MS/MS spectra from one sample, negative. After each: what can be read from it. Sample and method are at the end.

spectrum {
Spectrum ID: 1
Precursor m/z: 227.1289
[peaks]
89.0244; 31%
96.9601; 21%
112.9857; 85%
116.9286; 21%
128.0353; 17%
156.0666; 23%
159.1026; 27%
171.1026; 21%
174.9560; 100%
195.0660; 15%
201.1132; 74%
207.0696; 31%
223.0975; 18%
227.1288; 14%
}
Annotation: Low-mass fragments fit 171.1026 C9H15O3-, 159.1026 C8H15O3-, 156.0666 C7H10NO3-, 89.0244 C3H5O3-. Possible markers: 89.0244 (lactate).

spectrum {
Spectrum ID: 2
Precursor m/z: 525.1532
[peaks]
117.0194; 17% (C4H5O4-)
489.1767; 11% (C25H29O10- (loss of HCl))
525.1532; 100% (precursor)
}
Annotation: Best ion formula, uncertain: C25H30ClO10-. Estimated probability 0.83.

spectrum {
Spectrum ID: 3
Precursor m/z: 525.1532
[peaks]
489.1766; 100% (C25H29O10- (loss of HCl))
490.1799; 26%
491.1827; 5%
525.1532; 89% (precursor)
}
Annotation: Best ion formula, uncertain: C25H30ClO10-. A better scan would help confirm this. Estimated probability 0.81.

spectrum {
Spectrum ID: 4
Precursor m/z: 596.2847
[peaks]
78.9589; 6% (O3P-)
97.0659; 2% (C6H9O-)
125.0973; 40% (C8H13O-)
152.9962; 2% (C3H6O5P-)
168.0433; 6% (C4H11NO4P-)
187.0979; 31% (C9H15O4-)
201.1134; 4% (C10H17O4-)
224.0697; 3% (C7H15NO5P-)
258.1713; 3% (C13H24NO4-)
394.1640; 11% (C16H29NO8P-)
537.2112; 11% (C23H38O12P- (loss of C3H9N))
596.2852; 100% (precursor)
}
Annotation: Tentatively the lipid PC 18:2;O4 (C26H48NO12P, [M-H]-). Estimated probability 0.86.

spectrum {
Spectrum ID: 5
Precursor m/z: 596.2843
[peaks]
78.9589; 6% (O3P-)
97.0659; 2% (C6H9O-)
125.0972; 43% (C8H13O-)
152.9958; 3% (C3H6O5P-)
168.0432; 7% (C4H11NO4P-)
187.0977; 31% (C9H15O4-)
201.1134; 4% (C10H17O4-)
224.0693; 3% (C7H15NO5P-)
258.1711; 3% (C13H24NO4-)
394.1638; 10% (C16H29NO8P-)
537.2110; 10% (C23H38O12P- (loss of C3H9N))
596.2849; 100% (precursor)
}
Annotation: Tentatively the lipid PC 18:2;O4 (C26H48NO12P, [M-H]-). Estimated probability 0.86.

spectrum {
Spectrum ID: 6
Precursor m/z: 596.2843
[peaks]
57.0343; 6% (C3H5O-)
78.9589; 45% (O3P-)
97.0659; 18% (C6H9O-)
122.9854; 5% (C2H4O4P-)
123.0816; 11% (C8H11O-)
125.0972; 100% (C8H13O-)
152.9957; 5% (C3H6O5P-)
168.0430; 8% (C4H11NO4P-)
187.0975; 40% (C9H15O4-)
394.1638; 20% (C16H29NO8P-)
537.2109; 12% (C23H38O12P- (loss of C3H9N))
596.2847; 63% (precursor)
}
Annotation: Tentatively the lipid PC 18:2;O4 (C26H48NO12P, [M-H]-). Estimated probability 0.86.

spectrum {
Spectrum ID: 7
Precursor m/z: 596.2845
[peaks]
78.9590; 7% (O3P-)
97.0660; 2% (C6H9O-)
125.0973; 47% (C8H13O-)
152.9960; 3% (C3H6O5P-)
168.0433; 8% (C4H11NO4P-)
187.0978; 34% (C9H15O4-)
201.1136; 4% (C10H17O4-)
224.0695; 3% (C7H15NO5P-)
258.1710; 3% (C13H24NO4-)
394.1637; 11% (C16H29NO8P-)
537.2110; 10% (C23H38O12P- (loss of C3H9N))
596.2850; 100% (precursor)
}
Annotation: Tentatively the lipid PC 18:2;O4 (C26H48NO12P, [M-H]-). Estimated probability 0.86.

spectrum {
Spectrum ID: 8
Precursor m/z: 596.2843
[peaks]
78.9589; 6% (O3P-)
97.0659; 2% (C6H9O-)
122.9854; 2%
125.0973; 44% (C8H13O-)
152.9959; 2% (C3H6O5P-)
168.0431; 7% (C4H11NO4P-)
169.0874; 2%
187.0977; 32% (C9H15O4-)
201.1133; 4% (C10H17O4-)
224.0696; 3% (C7H15NO5P-)
258.1707; 3% (C13H24NO4-)
394.1635; 11% (C16H29NO8P-)
537.2106; 12% (C23H38O12P- (loss of C3H9N))
596.2844; 100% (precursor)
}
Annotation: Tentatively the lipid PC 18:2;O4 (C26H48NO12P, [M-H]-). Estimated probability 0.86.

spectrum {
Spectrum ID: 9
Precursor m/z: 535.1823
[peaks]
171.1028; 100% (C9H15O3-)
172.1061; 10%
489.1772; 39% (C25H29O10- (loss of CH2O2))
490.1805; 11%
535.1823; 19% (precursor)
}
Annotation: The ion is C26H31O12-. A better scan would help confirm this. Estimated probability 0.97.

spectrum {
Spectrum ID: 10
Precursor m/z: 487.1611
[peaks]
117.0194; 29% (C4H5O4-)
469.1505; 100% (C25H25O9- (loss of H2O))
487.1608; 81% (precursor)
}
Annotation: Best ion formula, uncertain: C25H27O10-. Estimated probability 0.84.

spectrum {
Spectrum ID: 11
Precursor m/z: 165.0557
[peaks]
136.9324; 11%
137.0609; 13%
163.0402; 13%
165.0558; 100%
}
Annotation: The ion is C9H9O3-.

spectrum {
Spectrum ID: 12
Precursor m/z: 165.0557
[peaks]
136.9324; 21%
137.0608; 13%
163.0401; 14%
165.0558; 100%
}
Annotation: The ion is C9H9O3-.

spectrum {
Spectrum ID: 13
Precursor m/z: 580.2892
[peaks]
78.9589; 16% (O3P-)
97.0659; 7% (C6H9O-)
125.0973; 38% (C8H13O-)
171.1030; 100% (C9H15O3-)
201.1135; 30% (C10H17O4-)
580.2903; 22% (precursor)
}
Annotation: Best ion formula, uncertain: C26H47NO11P-. Class: Glycerophospholipids. Estimated probability 0.77.

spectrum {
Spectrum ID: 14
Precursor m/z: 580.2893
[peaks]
125.0974; 33% (C8H13O-)
171.1030; 100% (C9H15O3-)
201.1136; 29% (C10H17O4-)
521.2171; 7% (C23H38O11P- (loss of C3H9N))
580.2902; 86% (precursor)
}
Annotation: Best ion formula, uncertain: C26H47NO11P-. Class: Glycerophospholipids. Estimated probability 0.77.

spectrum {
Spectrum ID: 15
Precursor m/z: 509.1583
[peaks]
73.0294; 18% (C3H5O2-)
117.0195; 50% (C4H5O4-)
329.1772; 22%
473.1822; 100% (C25H29O9- (loss of HCl))
509.1522; 33%
}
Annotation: Best ion formula, uncertain: C25H30ClO9-. Estimated probability 0.68.

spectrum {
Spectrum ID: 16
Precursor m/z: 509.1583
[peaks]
73.0293; 23% (C3H5O2-)
117.0196; 58% (C4H5O4-)
329.1762; 27% (C20H25O4- (loss of C5H5ClO5))
473.1822; 100% (C25H29O9- (loss of HCl))
509.1578; 42% (precursor)
}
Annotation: Best ion formula, uncertain: C25H30ClO9-. Estimated probability 0.68.

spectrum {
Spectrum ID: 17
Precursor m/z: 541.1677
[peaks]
73.0293; 12% (C3H5O2-)
117.0194; 78% (C4H5O4-)
329.1760; 46% (C20H25O4-)
473.1822; 56% (C25H29O9- (loss of CHNaO2))
495.1640; 16% (C25H28NaO9- (loss of CH2O2))
541.1698; 100% (precursor)
}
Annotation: Best ion formula, uncertain: C26H30NaO11-. Another ion of the same compound would help confirm this. Estimated probability 0.90.

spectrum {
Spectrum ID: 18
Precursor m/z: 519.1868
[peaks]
473.1816; 100% (C25H29O9- (loss of CH2O2))
474.1848; 28%
475.1871; 5%
509.1581; 29%
510.1614; 8%
511.1548; 9%
512.1583; 2%
519.1868; 94% (precursor)
}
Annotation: The ion is C26H31O11-. A better scan would help confirm this. Estimated probability 0.97.

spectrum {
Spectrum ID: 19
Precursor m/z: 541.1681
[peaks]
73.0294; 35% (C3H5O2-)
117.0196; 100% (C4H5O4-)
329.1762; 58% (C20H25O4-)
473.1819; 51% (C25H29O9- (loss of CHNaO2))
}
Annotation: Best ion formula, uncertain: C26H30NaO11-. Another ion of the same compound would help confirm this. Estimated probability 0.75.

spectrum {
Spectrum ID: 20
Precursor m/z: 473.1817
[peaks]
73.0295; 29% (C3H5O2-)
117.0195; 80% (C4H5O4-)
329.1760; 50% (C20H25O4- (loss of C5H4O5))
373.1658; 21% (C21H25O6- (loss of C4H4O3))
473.1800; 100% (precursor)
}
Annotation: Ion C25H29O9-, likely [M-H]- of C25H30O9; structure open. Estimated probability 0.77.

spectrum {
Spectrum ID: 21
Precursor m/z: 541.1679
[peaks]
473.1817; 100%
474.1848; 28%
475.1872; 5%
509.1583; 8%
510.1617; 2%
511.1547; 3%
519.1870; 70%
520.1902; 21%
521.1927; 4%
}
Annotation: Best ion formula, uncertain: C26H30NaO11-. Another ion of the same compound would help confirm this.

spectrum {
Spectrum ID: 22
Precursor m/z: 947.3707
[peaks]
73.0293; 5% (C3H5O2-)
117.0194; 31% (C4H5O4-)
329.1760; 20% (C20H25O4-)
473.1823; 100% (C25H29O9-)
}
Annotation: Best ion formula, uncertain: C50H59O18-. Estimated probability 0.75.

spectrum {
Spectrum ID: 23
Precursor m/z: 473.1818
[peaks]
71.0135; 2%
73.0293; 7% (C3H5O2-)
87.0087; 4% (C3H3O3-)
117.0195; 45% (C4H5O4-)
255.1753; 2% (C18H23O-)
285.1869; 3% (C19H25O2- (loss of C6H4O7))
329.1763; 32% (C20H25O4- (loss of C5H4O5))
369.1728; 1%
373.1664; 10% (C21H25O6- (loss of C4H4O3))
383.1499; 4% (C22H23O6- (loss of C3H6O3))
385.2037; 5%
402.1696; 1%
429.1964; 3%
473.1823; 100% (precursor)
}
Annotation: Ion C25H29O9-, likely [M-H]- of C25H30O9; structure open. Estimated probability 0.78.

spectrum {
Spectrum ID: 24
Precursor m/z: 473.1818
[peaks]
73.0294; 6% (C3H5O2-)
117.0195; 42% (C4H5O4-)
329.1760; 28% (C20H25O4- (loss of C5H4O5))
373.1656; 10% (C21H25O6- (loss of C4H4O3))
473.1812; 100% (precursor)
}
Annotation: Ion C25H29O9-, likely [M-H]- of C25H30O9; structure open. Estimated probability 0.77.

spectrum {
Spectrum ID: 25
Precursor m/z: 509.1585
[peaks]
117.0195; 13% (C4H5O4-)
329.1763; 8% (C20H25O4- (loss of C5H5ClO5))
473.1825; 35% (C25H29O9- (loss of HCl))
509.1580; 100% (precursor)
}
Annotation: Best ion formula, uncertain: C25H30ClO9-. Estimated probability 0.68.

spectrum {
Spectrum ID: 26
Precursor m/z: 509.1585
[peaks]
117.0196; 13% (C4H5O4-)
329.1762; 7% (C20H25O4- (loss of C5H5ClO5))
473.1823; 32% (C25H29O9- (loss of HCl))
509.1587; 100% (precursor)
}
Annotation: Best ion formula, uncertain: C25H30ClO9-. Estimated probability 0.68.

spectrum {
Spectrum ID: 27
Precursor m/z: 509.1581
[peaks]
73.0293; 2% (C3H5O2-)
87.0087; 1%
117.0194; 10% (C4H5O4-)
209.2399; 2%
285.1838; 1%
329.1752; 5% (C20H25O4- (loss of C5H5ClO5))
343.2173; 1%
373.1660; 1% (C21H25O6- (loss of C4H5ClO3))
383.1513; 1%
385.2011; 1%
473.1814; 28% (C25H29O9- (loss of HCl))
509.1584; 100% (precursor)
}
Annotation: Best ion formula, uncertain: C25H30ClO9-. Estimated probability 0.68.

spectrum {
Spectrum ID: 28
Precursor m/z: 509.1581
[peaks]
117.0195; 15% (C4H5O4-)
329.1759; 7% (C20H25O4- (loss of C5H5ClO5))
473.1819; 38% (C25H29O9- (loss of HCl))
509.1582; 100% (precursor)
}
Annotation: Best ion formula, uncertain: C25H30ClO9-. Estimated probability 0.68.

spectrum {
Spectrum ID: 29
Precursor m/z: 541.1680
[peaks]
73.0295; 9% (C3H5O2-)
117.0195; 63% (C4H5O4-)
329.1761; 37% (C20H25O4-)
473.1822; 49% (C25H29O9- (loss of CHNaO2))
495.1637; 12% (C25H28NaO9- (loss of CH2O2))
541.1696; 100% (precursor)
}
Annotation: Best ion formula, uncertain: C26H30NaO11-. Another ion of the same compound would help confirm this. Estimated probability 0.63.
